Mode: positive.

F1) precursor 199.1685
#1 55.055 68 (C4H7+)
#2 69.034 215 (C4H5O+)
#3 69.071 999 (C5H9+)
#4 74.097 210
#5 83.050 49 (C5H7O+)
#6 83.086 85 (C6H11+)
#7 85.029 41 (C4H5O2+)
#8 100.076 48
#9 107.086 51 (C8H11+)
#10 111.044 58
#11 111.117 488 (C8H15+)
#12 129.055 53
#13 147.065 92
#14 165.076 49
ID: C12H23O2+; most likely C12H22O2 as [M+H]+. No structure assigned. Confidence 0.87. Retention 2.0 min.

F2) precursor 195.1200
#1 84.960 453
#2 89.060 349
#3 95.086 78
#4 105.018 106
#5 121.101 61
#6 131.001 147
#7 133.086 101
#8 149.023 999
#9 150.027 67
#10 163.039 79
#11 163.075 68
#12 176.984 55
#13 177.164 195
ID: By mass alone: 121.101 C9H13+, 95.086 C7H11+. No confident formula. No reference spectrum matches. Retention 2.0 min.

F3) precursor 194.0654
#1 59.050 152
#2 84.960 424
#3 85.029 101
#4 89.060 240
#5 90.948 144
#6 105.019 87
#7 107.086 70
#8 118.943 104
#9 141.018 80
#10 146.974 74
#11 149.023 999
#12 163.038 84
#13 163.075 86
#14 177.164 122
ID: Ion formula probably C6H12NO6+. Some main peaks are unassigned, so the spectrum may be mixed. Retention 2.1 min.

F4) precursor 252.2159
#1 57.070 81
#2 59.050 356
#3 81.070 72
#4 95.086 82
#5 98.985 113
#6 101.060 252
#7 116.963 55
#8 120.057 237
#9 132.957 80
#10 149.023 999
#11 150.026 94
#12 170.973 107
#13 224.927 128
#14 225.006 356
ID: No confident formula. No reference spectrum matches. Retention 2.1 min.

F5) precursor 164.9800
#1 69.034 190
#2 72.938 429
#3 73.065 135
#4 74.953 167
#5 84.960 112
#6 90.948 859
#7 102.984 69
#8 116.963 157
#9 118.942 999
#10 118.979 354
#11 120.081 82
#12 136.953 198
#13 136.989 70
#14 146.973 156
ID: Reads as inorganic or metal-containing ion. Confidence 0.80. Retention 2.0 min.

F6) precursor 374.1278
#1 69.034 172 (C4H5O+)
#2 73.047 999
#3 75.044 196 (C3H7O2+)
#4 85.029 753 (C4H5O2+)
#5 87.008 231 (C3H3O3+)
#6 91.058 285
#7 97.029 302 (C5H5O2+)
#8 105.018 639 (C3H5O4+)
#9 127.039 198 (C6H7O3+)
#10 131.034 184 (C5H7O4+)
#11 141.018 362 (C6H5O4+)
#12 159.028 568 (C6H7O5+)
#13 270.975 169
#14 287.008 288
ID: C12H24NO12+; most likely C12H20O12 as [M+NH4]+. No structure assigned. Class: Organooxygen compounds. Confidence 0.95. Retention 2.1 min.

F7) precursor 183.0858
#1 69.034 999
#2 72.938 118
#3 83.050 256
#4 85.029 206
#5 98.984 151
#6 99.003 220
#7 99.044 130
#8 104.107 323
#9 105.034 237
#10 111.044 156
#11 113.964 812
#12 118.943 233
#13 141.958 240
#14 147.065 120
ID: Tentatively Mannitol, OCC(O)C(O)C(O)C(O)CO or a related isomer (C6H14O6, [M+H]+). Some main peaks are unassigned, so the spectrum may be mixed. Retention 2.0 min.

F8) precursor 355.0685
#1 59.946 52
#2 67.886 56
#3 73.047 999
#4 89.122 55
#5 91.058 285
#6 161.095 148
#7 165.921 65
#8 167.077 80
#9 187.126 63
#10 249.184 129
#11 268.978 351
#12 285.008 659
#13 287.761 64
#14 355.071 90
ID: Reads as siloxane background ion. Confidence 0.95. Retention 2.1 min.

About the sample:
Listed for the study as a whole: Bacteria, Fungi
Acquired on: Q Exactive Plus
Study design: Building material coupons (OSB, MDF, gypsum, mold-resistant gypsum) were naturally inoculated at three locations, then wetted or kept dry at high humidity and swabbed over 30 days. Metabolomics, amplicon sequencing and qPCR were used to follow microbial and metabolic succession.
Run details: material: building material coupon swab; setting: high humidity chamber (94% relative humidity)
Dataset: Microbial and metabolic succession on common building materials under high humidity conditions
